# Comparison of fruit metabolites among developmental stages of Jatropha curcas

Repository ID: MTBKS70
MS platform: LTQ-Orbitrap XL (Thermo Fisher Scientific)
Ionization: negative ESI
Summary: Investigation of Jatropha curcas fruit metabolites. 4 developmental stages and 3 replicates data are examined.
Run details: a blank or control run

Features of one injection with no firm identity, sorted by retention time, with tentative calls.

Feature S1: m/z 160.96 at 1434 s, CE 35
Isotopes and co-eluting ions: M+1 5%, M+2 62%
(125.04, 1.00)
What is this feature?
Ion formula probably C6H3Cl2O-. Possibly formed in the source.

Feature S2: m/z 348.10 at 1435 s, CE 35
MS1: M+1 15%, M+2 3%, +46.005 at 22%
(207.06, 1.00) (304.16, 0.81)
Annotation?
Tentatively Ampicillin, CC1(C)SC2C(NC(=O)C(N)c3ccccc3)C(=O)N2C1C(=O)O or a related isomer (C16H19N3O4S, [M-H]-).
Ranked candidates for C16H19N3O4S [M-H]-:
- Ampicillin, CC1(C)SC2C(NC(=O)C(N)c3ccccc3)C(=O)N2C1C(=O)O (30%)
- not listed (70%)

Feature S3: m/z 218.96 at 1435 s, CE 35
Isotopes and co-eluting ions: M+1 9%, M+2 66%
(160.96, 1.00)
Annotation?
Composition C8H5Cl2O3-; not identified further. A better scan would help confirm this.

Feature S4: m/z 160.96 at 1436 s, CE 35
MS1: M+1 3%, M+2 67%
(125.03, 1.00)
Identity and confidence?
Ion formula probably C6H3Cl2O-. Possibly formed in the source.

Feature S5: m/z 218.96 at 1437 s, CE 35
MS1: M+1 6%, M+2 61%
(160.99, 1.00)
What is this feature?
Composition C8H5Cl2O3-; not identified further. A better scan would help confirm this.

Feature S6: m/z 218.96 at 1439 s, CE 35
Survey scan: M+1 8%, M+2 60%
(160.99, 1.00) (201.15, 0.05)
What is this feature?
Ion formula probably C8H5Cl2O3-. A better scan would help confirm this.

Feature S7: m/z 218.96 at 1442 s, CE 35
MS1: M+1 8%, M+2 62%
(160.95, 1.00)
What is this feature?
Composition C8H5Cl2O3-; not identified further. A better scan would help confirm this.

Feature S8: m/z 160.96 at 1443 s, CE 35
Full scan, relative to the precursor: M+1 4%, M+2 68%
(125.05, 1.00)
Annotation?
Composition C6H3Cl2O-; not identified further. Possibly formed in the source.

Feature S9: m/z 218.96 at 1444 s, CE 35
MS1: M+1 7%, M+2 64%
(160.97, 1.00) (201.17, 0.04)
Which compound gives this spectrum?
Composition C8H5Cl2O3-; not identified further. A better scan would help confirm this.

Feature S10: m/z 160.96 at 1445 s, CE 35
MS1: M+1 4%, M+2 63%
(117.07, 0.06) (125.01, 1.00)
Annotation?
Ion formula probably C6H3Cl2O-. Possibly formed in the source.

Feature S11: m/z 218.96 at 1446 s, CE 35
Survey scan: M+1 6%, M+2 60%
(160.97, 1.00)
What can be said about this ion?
Reads as inorganic or metal-containing ion.

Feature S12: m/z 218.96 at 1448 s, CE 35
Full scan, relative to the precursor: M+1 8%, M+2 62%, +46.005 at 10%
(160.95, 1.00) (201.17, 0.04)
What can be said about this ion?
Composition C8H5Cl2O3-; not identified further. A better scan would help confirm this.

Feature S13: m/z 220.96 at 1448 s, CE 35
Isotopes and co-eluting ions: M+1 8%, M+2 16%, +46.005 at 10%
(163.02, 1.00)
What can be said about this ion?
Composition C8H5Cl2O3-; not identified further. What was isolated is the M+2 isotope of that ion.

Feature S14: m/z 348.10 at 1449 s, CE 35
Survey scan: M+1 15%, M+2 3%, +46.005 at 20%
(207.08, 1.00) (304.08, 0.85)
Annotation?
Ion formula probably C16H18N3O4S-. A better scan would help confirm this.

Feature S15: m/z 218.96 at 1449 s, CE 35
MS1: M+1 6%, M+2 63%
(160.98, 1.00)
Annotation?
Composition C8H5Cl2O3-; not identified further. A better scan would help confirm this.

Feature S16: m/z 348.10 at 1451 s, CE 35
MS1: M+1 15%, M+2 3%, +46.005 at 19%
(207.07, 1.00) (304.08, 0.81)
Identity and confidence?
Ion formula probably C16H18N3O4S-. A better scan would help confirm this.

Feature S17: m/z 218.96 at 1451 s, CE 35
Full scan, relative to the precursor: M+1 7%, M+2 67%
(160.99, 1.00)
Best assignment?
Ion formula probably C8H5Cl2O3-. A better scan would help confirm this.

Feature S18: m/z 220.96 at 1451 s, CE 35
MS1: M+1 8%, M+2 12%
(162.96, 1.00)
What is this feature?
Composition C8H5Cl2O3-; not identified further. What was isolated is the M+2 isotope of that ion.

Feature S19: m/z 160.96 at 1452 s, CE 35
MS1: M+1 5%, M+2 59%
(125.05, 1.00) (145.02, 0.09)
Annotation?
Composition C6H3Cl2O-; not identified further. Possibly formed in the source.

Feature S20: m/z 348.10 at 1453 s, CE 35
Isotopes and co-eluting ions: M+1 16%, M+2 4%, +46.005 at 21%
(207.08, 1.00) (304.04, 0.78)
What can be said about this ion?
Ion formula probably C16H18N3O4S-. A better scan would help confirm this.

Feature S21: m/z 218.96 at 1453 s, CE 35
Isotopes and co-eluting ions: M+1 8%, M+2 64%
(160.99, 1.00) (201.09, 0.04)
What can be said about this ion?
Composition C8H5Cl2O3-; not identified further. A better scan would help confirm this.

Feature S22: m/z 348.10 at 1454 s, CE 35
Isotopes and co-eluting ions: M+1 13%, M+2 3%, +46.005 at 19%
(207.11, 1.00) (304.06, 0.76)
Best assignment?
Tentatively Ampicillin, CC1(C)SC2C(NC(=O)C(N)c3ccccc3)C(=O)N2C1C(=O)O or a related isomer (C16H19N3O4S, [M-H]-). A better scan would help confirm this.
Ranked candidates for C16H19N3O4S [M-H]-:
- Ampicillin, CC1(C)SC2C(NC(=O)C(N)c3ccccc3)C(=O)N2C1C(=O)O (26%)
- Penicillin T, CC1(C)SC2C(NC(=O)Cc3ccc(N)cc3)C(=O)N2C1C(=O)O (7%)
- not listed (67%)

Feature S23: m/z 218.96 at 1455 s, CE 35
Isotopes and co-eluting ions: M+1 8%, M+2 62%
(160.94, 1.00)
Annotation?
Composition C8H5Cl2O3-; not identified further. A better scan would help confirm this.

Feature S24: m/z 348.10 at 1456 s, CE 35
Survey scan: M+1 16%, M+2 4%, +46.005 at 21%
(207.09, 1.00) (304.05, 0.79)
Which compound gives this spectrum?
Tentatively Ampicillin, CC1(C)SC2C(NC(=O)C(N)c3ccccc3)C(=O)N2C1C(=O)O or a related isomer (C16H19N3O4S, [M-H]-). A better scan would help confirm this.
Ranked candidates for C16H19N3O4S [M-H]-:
- Ampicillin, CC1(C)SC2C(NC(=O)C(N)c3ccccc3)C(=O)N2C1C(=O)O (26%)
- Penicillin T, CC1(C)SC2C(NC(=O)Cc3ccc(N)cc3)C(=O)N2C1C(=O)O (7%)
- not listed (67%)

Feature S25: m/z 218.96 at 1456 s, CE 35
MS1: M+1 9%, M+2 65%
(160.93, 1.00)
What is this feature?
Ion formula probably C8H5Cl2O3-. A better scan would help confirm this.

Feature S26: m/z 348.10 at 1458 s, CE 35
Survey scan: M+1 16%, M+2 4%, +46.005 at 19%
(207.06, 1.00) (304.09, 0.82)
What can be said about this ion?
Tentatively Ampicillin, CC1(C)SC2C(NC(=O)C(N)c3ccccc3)C(=O)N2C1C(=O)O or a related isomer (C16H19N3O4S, [M-H]-). A better scan would help confirm this.
Ranked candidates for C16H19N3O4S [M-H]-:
- Ampicillin, CC1(C)SC2C(NC(=O)C(N)c3ccccc3)C(=O)N2C1C(=O)O (26%)
- Penicillin T, CC1(C)SC2C(NC(=O)Cc3ccc(N)cc3)C(=O)N2C1C(=O)O (7%)
- not listed (67%)

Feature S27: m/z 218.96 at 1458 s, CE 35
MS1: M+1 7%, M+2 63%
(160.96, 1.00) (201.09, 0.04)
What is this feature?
Composition C8H5Cl2O3-; not identified further. A better scan would help confirm this.

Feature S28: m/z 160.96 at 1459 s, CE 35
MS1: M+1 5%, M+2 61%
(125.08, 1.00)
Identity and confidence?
Ion formula probably C6H3Cl2O-. Possibly formed in the source.

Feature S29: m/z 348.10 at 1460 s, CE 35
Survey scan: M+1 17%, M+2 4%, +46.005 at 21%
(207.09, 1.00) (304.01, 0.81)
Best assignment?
Tentatively Ampicillin, CC1(C)SC2C(NC(=O)C(N)c3ccccc3)C(=O)N2C1C(=O)O or a related isomer (C16H19N3O4S, [M-H]-). A better scan would help confirm this.
Ranked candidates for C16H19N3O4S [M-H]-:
- Ampicillin, CC1(C)SC2C(NC(=O)C(N)c3ccccc3)C(=O)N2C1C(=O)O (26%)
- Penicillin T, CC1(C)SC2C(NC(=O)Cc3ccc(N)cc3)C(=O)N2C1C(=O)O (7%)
- not listed (67%)

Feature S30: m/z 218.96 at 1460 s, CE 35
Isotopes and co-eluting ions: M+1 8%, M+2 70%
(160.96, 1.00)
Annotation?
Composition C8H5Cl2O3-; not identified further. A better scan would help confirm this.

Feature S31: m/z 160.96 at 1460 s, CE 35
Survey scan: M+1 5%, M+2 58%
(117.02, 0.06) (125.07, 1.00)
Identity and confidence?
Ion formula probably C6H3Cl2O-. Possibly formed in the source.

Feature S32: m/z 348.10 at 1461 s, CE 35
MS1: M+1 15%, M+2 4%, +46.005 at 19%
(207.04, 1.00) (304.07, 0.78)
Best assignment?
Tentatively Ampicillin, CC1(C)SC2C(NC(=O)C(N)c3ccccc3)C(=O)N2C1C(=O)O or a related isomer (C16H19N3O4S, [M-H]-). A better scan would help confirm this.
Ranked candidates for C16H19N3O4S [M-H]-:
- Ampicillin, CC1(C)SC2C(NC(=O)C(N)c3ccccc3)C(=O)N2C1C(=O)O (26%)
- Penicillin T, CC1(C)SC2C(NC(=O)Cc3ccc(N)cc3)C(=O)N2C1C(=O)O (7%)
- not listed (67%)

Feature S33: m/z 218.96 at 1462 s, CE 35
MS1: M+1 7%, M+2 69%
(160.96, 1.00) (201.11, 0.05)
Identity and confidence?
Tentatively 2,4-Dichlorophenoxyacetic acid, O=C(O)COc1ccc(Cl)cc1Cl or a related isomer (C8H6Cl2O3, [M-H]-). Likely class: Benzene and substituted derivatives. A better scan would help confirm this.
Ranked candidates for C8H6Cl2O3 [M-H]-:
- 2,4-Dichlorophenoxyacetic acid, O=C(O)COc1ccc(Cl)cc1Cl (43%)
- 3,4-dichlorophenoxyacetic acid, O=C(O)COc1ccc(Cl)c(Cl)c1 (3%)
- not listed (54%)

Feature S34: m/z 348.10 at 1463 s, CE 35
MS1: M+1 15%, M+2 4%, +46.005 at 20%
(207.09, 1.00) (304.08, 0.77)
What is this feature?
Tentatively Ampicillin, CC1(C)SC2C(NC(=O)C(N)c3ccccc3)C(=O)N2C1C(=O)O or a related isomer (C16H19N3O4S, [M-H]-). A better scan would help confirm this.
Ranked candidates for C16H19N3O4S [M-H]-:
- Ampicillin, CC1(C)SC2C(NC(=O)C(N)c3ccccc3)C(=O)N2C1C(=O)O (26%)
- Penicillin T, CC1(C)SC2C(NC(=O)Cc3ccc(N)cc3)C(=O)N2C1C(=O)O (7%)
- not listed (67%)
